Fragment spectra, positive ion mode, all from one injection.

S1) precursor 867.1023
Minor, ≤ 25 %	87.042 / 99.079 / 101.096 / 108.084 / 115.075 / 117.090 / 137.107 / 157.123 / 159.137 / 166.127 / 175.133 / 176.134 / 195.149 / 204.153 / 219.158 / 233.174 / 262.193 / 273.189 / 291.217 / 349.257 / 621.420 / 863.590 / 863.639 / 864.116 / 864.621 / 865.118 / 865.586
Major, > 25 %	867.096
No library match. Formula: undetermined. By mass alone: 157.123 C9H17O2+, 137.107 C8H13N2+, 115.075 C6H11O2+, 101.096 C6H13O+. Elutes at 512 s.

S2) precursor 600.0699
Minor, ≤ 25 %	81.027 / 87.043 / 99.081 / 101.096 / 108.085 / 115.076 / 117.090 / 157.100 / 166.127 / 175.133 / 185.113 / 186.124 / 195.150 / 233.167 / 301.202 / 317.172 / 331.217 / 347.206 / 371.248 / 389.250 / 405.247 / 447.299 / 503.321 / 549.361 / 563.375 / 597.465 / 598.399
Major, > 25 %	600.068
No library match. Formula: undetermined. By mass alone: 115.076 C6H11O2+, 101.096 C6H13O+, 99.081 C6H11O+. Elutes at 512 s.

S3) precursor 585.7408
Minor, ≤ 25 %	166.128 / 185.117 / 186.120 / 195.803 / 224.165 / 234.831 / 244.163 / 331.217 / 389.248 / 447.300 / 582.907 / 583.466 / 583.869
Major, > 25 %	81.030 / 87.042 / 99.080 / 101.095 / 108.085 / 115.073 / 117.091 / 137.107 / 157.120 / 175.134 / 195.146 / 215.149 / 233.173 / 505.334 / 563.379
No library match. Formula: undetermined. By mass alone: 137.107 C8H13N2+, 117.091 C6H13O2+. Elutes at 513 s.

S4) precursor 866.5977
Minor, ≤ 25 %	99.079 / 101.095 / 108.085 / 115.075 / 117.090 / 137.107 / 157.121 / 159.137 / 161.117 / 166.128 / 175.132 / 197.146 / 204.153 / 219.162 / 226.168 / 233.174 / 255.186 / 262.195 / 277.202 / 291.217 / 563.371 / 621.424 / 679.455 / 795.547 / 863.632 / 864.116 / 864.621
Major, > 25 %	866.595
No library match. Formula: undetermined. By mass alone: 161.117 C8H17O3+, 137.107 C8H13N2+, 115.075 C6H11O2+. Elutes at 513 s.

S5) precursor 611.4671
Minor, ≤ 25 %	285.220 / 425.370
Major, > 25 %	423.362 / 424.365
C39H63O5+; most likely C39H62O5 as [M+H]+. No structure assigned. This scan alone may not settle the call. Estimated probability 0.81. Elutes at 513 s.
Peak assignments: 423.362: C30H47O+

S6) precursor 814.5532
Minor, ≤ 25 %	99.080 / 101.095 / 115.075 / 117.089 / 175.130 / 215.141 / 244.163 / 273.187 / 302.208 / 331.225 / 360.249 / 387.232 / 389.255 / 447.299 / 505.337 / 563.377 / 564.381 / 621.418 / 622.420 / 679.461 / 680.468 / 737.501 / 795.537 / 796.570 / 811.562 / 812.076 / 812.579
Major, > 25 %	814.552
Best ion formula, uncertain: C42H82NNaO10P+. This scan alone may not settle the call. Elutes at 513 s.

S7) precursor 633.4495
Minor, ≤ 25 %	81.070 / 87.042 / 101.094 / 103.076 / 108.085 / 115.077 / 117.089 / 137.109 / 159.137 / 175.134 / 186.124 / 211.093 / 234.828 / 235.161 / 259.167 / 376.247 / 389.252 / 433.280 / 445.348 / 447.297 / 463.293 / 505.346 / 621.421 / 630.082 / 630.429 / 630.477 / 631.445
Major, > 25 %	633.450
Best ion formula, uncertain: C39H62NaO5+. Another ion of the same compound would help confirm this. Elutes at 514 s.

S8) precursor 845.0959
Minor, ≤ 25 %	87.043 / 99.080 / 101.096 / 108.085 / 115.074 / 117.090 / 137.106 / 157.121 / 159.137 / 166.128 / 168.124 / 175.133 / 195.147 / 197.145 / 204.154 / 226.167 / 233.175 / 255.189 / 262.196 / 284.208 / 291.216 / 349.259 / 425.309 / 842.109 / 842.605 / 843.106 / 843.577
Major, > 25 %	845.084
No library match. Formula: undetermined. By mass alone: 168.124 C7H14N5+, 137.106 C8H13N2+, 101.096 C6H13O+. Elutes at 516 s.
